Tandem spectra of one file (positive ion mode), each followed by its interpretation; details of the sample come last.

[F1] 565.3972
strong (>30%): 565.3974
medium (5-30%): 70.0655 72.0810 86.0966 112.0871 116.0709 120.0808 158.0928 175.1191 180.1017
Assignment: [M+H]+ of C30H52N4O6; probably Arg-CA, CC(CCC(=O)NC(CCCNC(=N)N)C(=O)O)C1CCC2C3C(O)CC4CC(O)CCC4(C)C3CC(O)C12C or a near isomer. Class: Steroids and steroid derivatives. A better scan would help confirm this. (p = 0.83). It comes off at 183 s.
Annotated peaks: 70.0655 C4H8N+ | 72.0810 C4H10N+ | 86.0966 C5H12N+ | 112.0871 C5H10N3+ | 116.0709 C5H10NO2+ | 120.0808 C8H10N+ | 158.0928 C6H12N3O2+ | 175.1191 C6H15N4O2+ | 180.1017 C10H14NO2+ | 565.3974 C30H53N4O6+ precursor

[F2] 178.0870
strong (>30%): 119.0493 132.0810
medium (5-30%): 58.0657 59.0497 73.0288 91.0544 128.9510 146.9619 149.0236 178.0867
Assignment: Likely formula C10H11NO2 ([M+H]+, ion C10H12NO2+). (p = 0.85). It comes off at 141 s.
Annotated peaks: 58.0657 C3H8N+ loss of C7H4O2 | 59.0497 C3H7O+ loss of C7H5NO | 73.0288 C3H5O2+ loss of C7H7N | 91.0544 C7H7+ loss of C3H5NO2 | 119.0493 C8H7O+ loss of C2H5NO | 132.0810 C9H10N+ loss of CH2O2 | 178.0867 C10H12NO2+ precursor

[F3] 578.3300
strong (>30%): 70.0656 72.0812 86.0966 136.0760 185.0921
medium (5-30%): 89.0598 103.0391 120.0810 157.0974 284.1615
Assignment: Small ions: 136.0760 C8H10NO+, 120.0810 C8H10N+, 103.0391 C4H7O3+, 89.0598 C4H9O2+, 86.0966 C5H12N+, 72.0812 C4H10N+, 70.0656 C4H8N+. Possible markers: 136.0760 (tyrosine immonium), 120.0810 (phenylalanine immonium), 89.0598 (polyethylene glycol unit). Formula: undetermined. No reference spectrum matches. It comes off at 148 s.

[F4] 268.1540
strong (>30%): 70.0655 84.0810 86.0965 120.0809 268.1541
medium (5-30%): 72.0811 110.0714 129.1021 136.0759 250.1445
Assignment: Best ion formula, uncertain: C14H22NO4+. (p = 0.60). It comes off at 91 s.
Annotated peaks: 70.0655 C4H8N+ loss of C10H14O4 | 72.0811 C4H10N+ loss of C10H12O4 | 84.0810 C5H10N+ loss of C9H12O4 | 86.0965 C5H12N+ loss of C9H10O4 | 120.0809 C8H10N+ loss of C6H12O4 | 136.0759 C8H10NO+ loss of C6H12O3 | 250.1445 C14H20NO3+ loss of H2O | 268.1541 C14H22NO4+ precursor

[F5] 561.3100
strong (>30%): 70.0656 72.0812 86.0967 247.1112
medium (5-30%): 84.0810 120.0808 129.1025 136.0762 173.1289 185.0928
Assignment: Small ions: 136.0762 C8H10NO+, 129.1025 C6H13N2O+, 120.0808 C8H10N+, 86.0967 C5H12N+, 84.0810 C5H10N+, 72.0812 C4H10N+, 70.0656 C4H8N+. Possible markers: 120.0808 (phenylalanine immonium), 86.0967 (leucine or isoleucine immonium), 84.0810 (lysine or pipecolate immonium). Formula: undetermined. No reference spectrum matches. It comes off at 139 s.

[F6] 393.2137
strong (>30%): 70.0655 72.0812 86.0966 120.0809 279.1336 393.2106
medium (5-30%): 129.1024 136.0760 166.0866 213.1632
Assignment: Small ions: 136.0760 C8H10NO+, 120.0809 C8H10N+, 86.0966 C5H12N+, 72.0812 C4H10N+, 70.0655 C4H8N+. Possible markers: 136.0760 (tyrosine immonium), 120.0809 (phenylalanine immonium), 86.0966 (leucine or isoleucine immonium). Ranked ion formulas (unconfirmed): C19H29N4O5+ (97% of fragment height). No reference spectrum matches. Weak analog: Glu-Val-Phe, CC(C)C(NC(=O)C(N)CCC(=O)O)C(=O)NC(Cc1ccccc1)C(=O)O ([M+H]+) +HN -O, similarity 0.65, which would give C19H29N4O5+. It comes off at 121 s.

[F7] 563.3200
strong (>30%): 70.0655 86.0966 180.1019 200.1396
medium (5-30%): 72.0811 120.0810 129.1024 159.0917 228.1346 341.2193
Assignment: Small ions: 159.0917 C10H11N2+, 120.0810 C8H10N+, 86.0966 C5H12N+, 72.0811 C4H10N+, 70.0655 C4H8N+. Possible markers: 120.0810 (phenylalanine immonium), 86.0966 (leucine or isoleucine immonium), 70.0655 (proline immonium). Formula: undetermined. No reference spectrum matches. It comes off at 175 s.

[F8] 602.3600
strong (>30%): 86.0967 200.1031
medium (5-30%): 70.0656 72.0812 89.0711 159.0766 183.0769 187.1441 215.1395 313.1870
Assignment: Small ions: 159.0766 C6H11N2O3+, 89.0711 C3H9N2O+, 86.0967 C5H12N+, 72.0812 C4H10N+, 70.0656 C4H8N+. Possible markers: 86.0967 (leucine or isoleucine immonium), 70.0656 (proline immonium). Formula: undetermined. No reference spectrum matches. It comes off at 138 s.

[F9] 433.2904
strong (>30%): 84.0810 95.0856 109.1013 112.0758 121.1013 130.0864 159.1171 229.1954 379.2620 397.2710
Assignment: Losses from the precursor: 2 H2O to 397.2710. Small ions: 159.1171 C12H15+, 121.1013 C9H13+, 109.1013 C8H13+, 95.0856 C7H11+, 84.0810 C5H10N+. Possible markers: 84.0810 (lysine or pipecolate immonium). Ranked ion formulas (unconfirmed): C21H41N2O7+ (90% of fragment height). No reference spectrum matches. It comes off at 221 s.

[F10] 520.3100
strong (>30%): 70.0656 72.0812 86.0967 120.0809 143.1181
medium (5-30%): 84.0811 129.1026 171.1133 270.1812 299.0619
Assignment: Small ions: 129.1026 C6H13N2O+, 120.0809 C8H10N+, 86.0967 C5H12N+, 84.0811 C5H10N+, 72.0812 C4H10N+, 70.0656 C4H8N+. Possible markers: 120.0809 (phenylalanine immonium), 86.0967 (leucine or isoleucine immonium), 84.0811 (lysine or pipecolate immonium). Formula: undetermined. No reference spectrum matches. It comes off at 159 s.

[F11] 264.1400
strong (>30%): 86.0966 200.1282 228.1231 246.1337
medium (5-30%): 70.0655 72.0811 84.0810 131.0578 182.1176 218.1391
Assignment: Small ions: 86.0966 C5H12N+, 84.0810 C5H10N+, 72.0811 C4H10N+, 70.0655 C4H8N+. Possible markers: 86.0966 (leucine or isoleucine immonium), 84.0810 (lysine or pipecolate immonium), 70.0655 (proline immonium). Formula: undetermined. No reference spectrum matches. It comes off at 26 s.

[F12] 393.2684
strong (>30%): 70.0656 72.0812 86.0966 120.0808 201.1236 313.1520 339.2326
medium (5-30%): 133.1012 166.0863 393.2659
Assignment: Small ions: 133.1012 C10H13+, 120.0808 C8H10N+, 86.0966 C5H12N+, 72.0812 C4H10N+, 70.0656 C4H8N+. Possible markers: 120.0808 (phenylalanine immonium), 86.0966 (leucine or isoleucine immonium), 70.0656 (proline immonium). Formula: undetermined. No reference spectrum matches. It comes off at 153 s.

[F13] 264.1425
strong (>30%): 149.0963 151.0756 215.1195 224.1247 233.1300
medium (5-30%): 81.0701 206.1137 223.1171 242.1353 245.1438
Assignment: Small ions: 81.0701 C6H9+. Formula: undetermined. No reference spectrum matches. It comes off at 221 s.

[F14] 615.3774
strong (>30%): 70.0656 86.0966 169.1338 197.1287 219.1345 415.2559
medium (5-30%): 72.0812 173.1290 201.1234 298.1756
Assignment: Small ions: 86.0966 C5H12N+, 72.0812 C4H10N+, 70.0656 C4H8N+. Possible markers: 86.0966 (leucine or isoleucine immonium), 70.0656 (proline immonium). Formula: undetermined. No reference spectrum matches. It comes off at 145 s.

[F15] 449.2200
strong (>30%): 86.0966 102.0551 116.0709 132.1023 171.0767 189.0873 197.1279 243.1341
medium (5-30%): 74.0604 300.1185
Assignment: Small ions: 171.0767 C7H11N2O3+, 132.1023 C6H14NO2+, 116.0709 C5H10NO2+, 102.0551 C4H8NO2+, 86.0966 C5H12N+, 74.0604 C3H8NO+. Possible markers: 86.0966 (leucine or isoleucine immonium). Formula: undetermined. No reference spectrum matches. It comes off at 84 s.

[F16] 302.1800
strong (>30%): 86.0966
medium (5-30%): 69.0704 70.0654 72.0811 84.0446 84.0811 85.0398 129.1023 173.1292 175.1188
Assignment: Small ions: 86.0966 C5H12N+, 85.0398 C3H5N2O+, 84.0811 C5H10N+, 84.0446 C4H6NO+, 72.0811 C4H10N+, 70.0654 C4H8N+, 69.0704 C5H9+. Possible markers: 86.0966 (leucine or isoleucine immonium), 84.0811 (lysine or pipecolate immonium), 70.0654 (proline immonium). Formula: undetermined. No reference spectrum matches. It comes off at 76 s.

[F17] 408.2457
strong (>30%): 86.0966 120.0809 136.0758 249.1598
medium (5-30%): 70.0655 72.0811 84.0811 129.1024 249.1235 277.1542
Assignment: Small ions: 120.0809 C8H10N+, 86.0966 C5H12N+, 84.0811 C5H10N+, 72.0811 C4H10N+, 70.0655 C4H8N+. Possible markers: 120.0809 (phenylalanine immonium), 86.0966 (leucine or isoleucine immonium), 70.0655 (proline immonium). Formula: undetermined. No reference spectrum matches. It comes off at 154 s.

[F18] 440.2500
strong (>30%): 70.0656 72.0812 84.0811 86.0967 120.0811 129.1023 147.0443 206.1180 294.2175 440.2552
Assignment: Small ions: 120.0811 C8H10N+, 86.0967 C5H12N+, 84.0811 C5H10N+, 72.0812 C4H10N+, 70.0656 C4H8N+. Possible markers: 120.0811 (phenylalanine immonium), 86.0967 (leucine or isoleucine immonium), 84.0811 (lysine or pipecolate immonium). Formula: undetermined. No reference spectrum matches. It comes off at 142 s.

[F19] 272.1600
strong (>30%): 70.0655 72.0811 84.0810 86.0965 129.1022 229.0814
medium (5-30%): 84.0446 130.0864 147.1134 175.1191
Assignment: Likely formula C12H21N3O4 ([M+H]+, ion C12H22N3O4+). (p = 0.72). It comes off at 48 s.
Annotated peaks: 70.0655 C4H8N+ | 72.0811 C4H10N+ | 84.0446 C4H6NO+ loss of C8H16N2O3 | 84.0810 C5H10N+ loss of C7H12N2O4 | 86.0965 C5H12N+ loss of C7H10N2O4 | 129.1022 C6H13N2O+ loss of C6H9NO3 | 130.0864 C6H12NO2+ loss of C6H10N2O2 | 147.1134 C6H15N2O2+ loss of C6H7NO2
Chance of each structure for C12H21N3O4 [M+H]+: Gly-Val-Pro, CC(C)C(NC(=O)CN)C(=O)N1CCCC1C(=O)O (0.08) | CCC(C)C(NC(N)=O)C(=O)N1CCCC1C(=O)O (in silico) (0.03) | something else (0.89)

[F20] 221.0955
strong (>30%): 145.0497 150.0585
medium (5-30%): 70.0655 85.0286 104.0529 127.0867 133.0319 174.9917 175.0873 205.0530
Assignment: Likely formula C8H16N2O3S ([M+H]+, ion C8H17N2O3S+). Class: Carboxylic acids and derivatives. (p = 0.98). It comes off at 25 s.
Annotated peaks: 70.0655 C4H8N+ loss of C4H9NO3S | 85.0286 C4H5O2+ loss of C4H12N2OS | 104.0529 C4H10NS+ loss of C4H7NO3 | 127.0867 C6H11N2O+ loss of C2H6O2S | 133.0319 C5H9O2S+ loss of C3H8N2O | 150.0585 C5H12NO2S+ loss of C3H5NO
Chance of each structure for C8H16N2O3S [M+H]+: Alanyl-methionine, CSCCC(NC(=O)C(C)N)C(=O)O (0.30) | something else (0.70)

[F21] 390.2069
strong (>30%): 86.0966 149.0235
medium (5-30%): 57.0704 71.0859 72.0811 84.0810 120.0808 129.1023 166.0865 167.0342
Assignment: Small ions: 120.0808 C8H10N+, 86.0966 C5H12N+, 84.0810 C5H10N+, 72.0811 C4H10N+, 71.0859 C5H11+, 57.0704 C4H9+. Possible markers: 120.0808 (phenylalanine immonium), 86.0966 (leucine or isoleucine immonium), 84.0810 (lysine or pipecolate immonium). Formula: undetermined. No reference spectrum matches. It comes off at 91 s.

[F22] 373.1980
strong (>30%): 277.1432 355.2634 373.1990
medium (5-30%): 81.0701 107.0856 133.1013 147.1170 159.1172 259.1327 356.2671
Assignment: Likely formula C20H30O5 ([M+Na]+, ion C20H30NaO5+). (p = 0.78). It comes off at 206 s.
Annotated peaks: 81.0701 C6H9+ | 107.0856 C8H11+ | 133.1013 C10H13+ | 147.1170 C11H15+ | 159.1172 C12H15+ | 259.1327 C16H19O3+ loss of C4H11NaO2 | 277.1432 C16H21O4+ loss of C4H9NaO | 373.1990 C20H30NaO5+ precursor

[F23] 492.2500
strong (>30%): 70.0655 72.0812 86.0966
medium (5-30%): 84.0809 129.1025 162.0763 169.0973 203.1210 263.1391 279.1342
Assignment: Small ions: 129.1025 C6H13N2O+, 86.0966 C5H12N+, 84.0809 C5H10N+, 72.0812 C4H10N+, 70.0655 C4H8N+. Possible markers: 86.0966 (leucine or isoleucine immonium), 70.0655 (proline immonium). Ranked ion formulas (unconfirmed): C28H34N3O5+ (91% of fragment height). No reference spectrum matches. It comes off at 126 s.

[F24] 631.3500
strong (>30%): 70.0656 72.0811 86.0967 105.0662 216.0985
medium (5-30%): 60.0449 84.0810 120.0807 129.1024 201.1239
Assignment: Small ions: 120.0807 C8H10N+, 86.0967 C5H12N+, 84.0810 C5H10N+, 72.0811 C4H10N+, 70.0656 C4H8N+, 60.0449 C2H6NO+. Possible markers: 86.0967 (leucine or isoleucine immonium), 84.0810 (lysine or pipecolate immonium), 70.0656 (proline immonium). Formula: undetermined. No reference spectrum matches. It comes off at 127 s.

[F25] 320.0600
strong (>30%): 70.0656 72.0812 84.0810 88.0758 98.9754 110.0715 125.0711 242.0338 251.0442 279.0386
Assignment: Small ions: 88.0758 C4H10NO+, 84.0810 C5H10N+, 72.0812 C4H10N+, 70.0656 C4H8N+. Possible markers: 84.0810 (lysine or pipecolate immonium), 70.0656 (proline immonium). Formula: undetermined. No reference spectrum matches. It comes off at 19 s.

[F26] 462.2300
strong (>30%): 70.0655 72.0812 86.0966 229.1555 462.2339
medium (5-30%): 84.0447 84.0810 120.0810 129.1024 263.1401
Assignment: Small ions: 120.0810 C8H10N+, 86.0966 C5H12N+, 84.0810 C5H10N+, 84.0447 C4H6NO+, 72.0812 C4H10N+, 70.0655 C4H8N+. Possible markers: 120.0810 (phenylalanine immonium), 86.0966 (leucine or isoleucine immonium), 84.0810 (lysine or pipecolate immonium). Formula: undetermined. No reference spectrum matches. It comes off at 147 s.

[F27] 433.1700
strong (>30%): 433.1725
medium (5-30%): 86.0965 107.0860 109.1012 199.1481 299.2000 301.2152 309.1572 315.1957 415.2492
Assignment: Small ions: 109.1012 C8H13+, 107.0860 C8H11+, 86.0965 C5H12N+. Possible markers: 86.0965 (leucine or isoleucine immonium). Formula: undetermined. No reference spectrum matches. It comes off at 189 s.

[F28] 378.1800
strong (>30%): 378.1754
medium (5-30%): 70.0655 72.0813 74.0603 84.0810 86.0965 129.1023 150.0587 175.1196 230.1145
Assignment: Small ions: 86.0965 C5H12N+, 84.0810 C5H10N+, 74.0603 C3H8NO+, 72.0813 C4H10N+, 70.0655 C4H8N+. Possible markers: 86.0965 (leucine or isoleucine immonium), 84.0810 (lysine or pipecolate immonium), 70.0655 (proline immonium). Formula: undetermined. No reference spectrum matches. It comes off at 30 s.

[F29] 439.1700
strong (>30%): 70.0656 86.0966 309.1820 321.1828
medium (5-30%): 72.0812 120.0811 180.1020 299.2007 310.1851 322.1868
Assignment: Small ions: 120.0811 C8H10N+, 86.0966 C5H12N+, 72.0812 C4H10N+, 70.0656 C4H8N+. Possible markers: 120.0811 (phenylalanine immonium), 86.0966 (leucine or isoleucine immonium), 70.0656 (proline immonium). Formula: undetermined. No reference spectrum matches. It comes off at 165 s.

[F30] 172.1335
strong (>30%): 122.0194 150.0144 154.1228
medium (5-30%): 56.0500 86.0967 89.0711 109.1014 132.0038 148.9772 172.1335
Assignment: Likely formula C9H17NO2 ([M+H]+, ion C9H18NO2+). Some main peaks are unassigned, so the spectrum may be mixed. It comes off at 133 s.

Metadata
Species: Rattus norvegicus
MS platform: Q Exactive
Study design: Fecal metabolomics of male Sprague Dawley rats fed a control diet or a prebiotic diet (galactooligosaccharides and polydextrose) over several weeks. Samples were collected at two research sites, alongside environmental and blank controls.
Material: feces
Project: ONR RatStudy
Keywords: Sleep Deprivation
